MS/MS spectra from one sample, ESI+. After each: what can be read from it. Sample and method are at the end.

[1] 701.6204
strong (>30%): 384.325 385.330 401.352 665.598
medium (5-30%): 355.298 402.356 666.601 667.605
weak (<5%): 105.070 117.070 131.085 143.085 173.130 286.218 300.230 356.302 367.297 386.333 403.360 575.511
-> Best ion formula, uncertain: C44H81N2O4+. Class: Fatty Acyls. Confidence 0.67. RT = 573 s.
Possible structures for C44H80N2O4 [M+H]+ (probability): CCCCCCC(O)CCCCCCCCCCC(=O)NCc1cccc(CNC(=O)CCCCCCCCCCC(O)CCCCCC)c1: 0.28; CCCCCCC(O)CCCCCCCCCCC(=O)NCc1ccc(CNC(=O)CCCCCCCCCCC(O)CCCCCC)cc1: 0.17; CCCCCCCC(O)CCCCCCCCCC(=O)NCc1cccc(CNC(=O)CCCCCCCCCC(O)CCCCCCC)c1: 0.03; something else: 0.52
Annotated peaks: 131.085 C10H11+; 384.325 C26H42NO+; 401.352 C26H45N2O+; 665.598 C44H77N2O2+ (loss of 2 H2O)

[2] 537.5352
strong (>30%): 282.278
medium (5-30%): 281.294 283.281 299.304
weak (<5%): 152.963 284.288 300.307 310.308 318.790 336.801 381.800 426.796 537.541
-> Tentatively N-[2-(hexadecanoylamino)ethyl]hexadecanamide, CCCCCCCCCCCCCCCC(=O)NCCNC(=O)CCCCCCCCCCCCCCC or a related isomer (C34H68N2O2, [M+H]+). Class: Fatty Acyls. Confidence 0.68. RT = 717 s.
Possible structures for C34H68N2O2 [M+H]+ (probability): N-[2-(hexadecanoylamino)ethyl]hexadecanamide, CCCCCCCCCCCCCCCC(=O)NCCNC(=O)CCCCCCCCCCCCCCC: 0.68; something else: 0.32
Annotated peaks: 281.294 C18H37N2+; 282.278 C18H36NO+; 299.304 C18H39N2O+

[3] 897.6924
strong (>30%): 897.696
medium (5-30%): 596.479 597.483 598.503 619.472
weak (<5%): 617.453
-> Best ion formula, uncertain: C57H94NaO6+. RT = 562 s

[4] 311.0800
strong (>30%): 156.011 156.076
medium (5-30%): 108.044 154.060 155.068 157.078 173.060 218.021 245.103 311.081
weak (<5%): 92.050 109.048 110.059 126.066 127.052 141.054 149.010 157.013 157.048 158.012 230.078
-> [M+H]+ of C12H14N4O4S, probably Sulfadimethoxine, COc1cc(NS(=O)(=O)c2ccc(N)cc2)nc(OC)n1. Class: Benzene and substituted derivatives. Confidence 0.78. RT = 259 s.
Possible structures for C12H14N4O4S [M+H]+ (probability): Sulfadimethoxine, COc1cc(NS(=O)(=O)c2ccc(N)cc2)nc(OC)n1: 0.78; sulphamoprine, COc1cc(OC)nc(NS(=O)(=O)c2ccc(N)cc2)n1: 0.09; Sulfadoxine, COc1ncnc(NS(=O)(=O)c2ccc(N)cc2)c1OC: 0.05; something else: 0.08
Annotated peaks: 92.050 C6H6N+; 108.044 C6H6NO+; 154.060 C6H8N3O2+; 156.011 C6H6NO2S+; 156.076 C6H10N3O2+; 245.103 C12H13N4O2+ (loss of H2O2S); 311.081 C12H15N4O4S+ (precursor)

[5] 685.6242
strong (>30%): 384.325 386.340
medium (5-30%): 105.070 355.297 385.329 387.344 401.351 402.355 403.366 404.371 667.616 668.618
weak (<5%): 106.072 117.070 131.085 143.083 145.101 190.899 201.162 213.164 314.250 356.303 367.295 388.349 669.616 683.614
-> Best ion formula, uncertain: C44H81N2O3+. Confidence 0.59. RT = 665 s.
Possible structures for C44H80N2O3 [M+H]+ (probability): CCCCCCCCCCCCCCCCCC(=O)NCc1cccc(CNC(=O)CCCCCCCCCCC(O)CCCCCC)c1: 0.26; something else: 0.74
Annotated peaks: 105.070 C8H9+; 131.085 C10H11+; 384.325 C26H42NO+; 386.340 C26H44NO+; 401.351 C26H45N2O+; 403.366 C26H47N2O+; 667.616 C44H79N2O2+ (loss of H2O)

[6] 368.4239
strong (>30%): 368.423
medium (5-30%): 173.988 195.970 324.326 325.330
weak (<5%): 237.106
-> Best ion formula, uncertain: C25H54N+. RT = 783 s

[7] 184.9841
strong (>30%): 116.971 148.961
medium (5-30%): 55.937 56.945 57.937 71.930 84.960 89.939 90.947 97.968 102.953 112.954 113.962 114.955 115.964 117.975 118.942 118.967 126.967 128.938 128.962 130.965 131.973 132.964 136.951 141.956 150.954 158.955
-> Reads as inorganic or metal-containing ion. Confidence 0.80. RT = 795 s

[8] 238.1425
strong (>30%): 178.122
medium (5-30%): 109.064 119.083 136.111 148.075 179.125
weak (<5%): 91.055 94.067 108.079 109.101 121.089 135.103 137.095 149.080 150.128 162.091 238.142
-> Ion C13H20NO3+, likely [M+H]+ of C13H19NO3; structure open. Confidence 0.86. RT = 323 s.
Annotated peaks: 109.064 C7H9O+; 136.111 C9H14N+; 148.075 C9H10NO+ (loss of C4H10O2); 178.122 C11H16NO+ (loss of C2H4O2); 238.142 C13H20NO3+ (precursor)

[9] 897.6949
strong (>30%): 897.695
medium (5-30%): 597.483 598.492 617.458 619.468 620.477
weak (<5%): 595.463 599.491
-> Best ion formula, uncertain: C57H94NaO6+. RT = 593 s.
Annotated peaks: 595.463 C37H64NaO4+; 897.695 C57H94NaO6+ (precursor)

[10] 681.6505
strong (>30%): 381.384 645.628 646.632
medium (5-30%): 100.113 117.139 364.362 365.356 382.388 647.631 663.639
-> Tentatively CCCCCCC(O)CCCCCCCCCCC(=O)NCCCCCCNC(=O)CCCCCCCCCCC(O)CCCCCC or a related isomer (C42H84N2O4, [M+H]+). Class: Fatty Acyls. Confidence 0.51. RT = 580 s.
Possible structures for C42H84N2O4 [M+H]+ (probability): CCCCCCC(O)CCCCCCCCCCC(=O)NCCCCCCNC(=O)CCCCCCCCCCC(O)CCCCCC: 0.51; CCCCCCCCC(O)CCCCCCCCC(=O)NCCCCCCNC(=O)CCCCCCCCC(O)CCCCCCCC: 0.04; something else: 0.45
Annotated peaks: 100.113 C6H14N+; 117.139 C6H17N2+; 381.384 C24H49N2O+; 645.628 C42H81N2O2+ (loss of 2 H2O); 663.639 C42H83N2O3+ (loss of H2O)

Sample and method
MS platform: maXis
Run details: method: C18 UHPLC, positive mode, maXis Impact; run type: blank
Title: GFOP - Food - plate26 fruit/veg mixed
MassIVE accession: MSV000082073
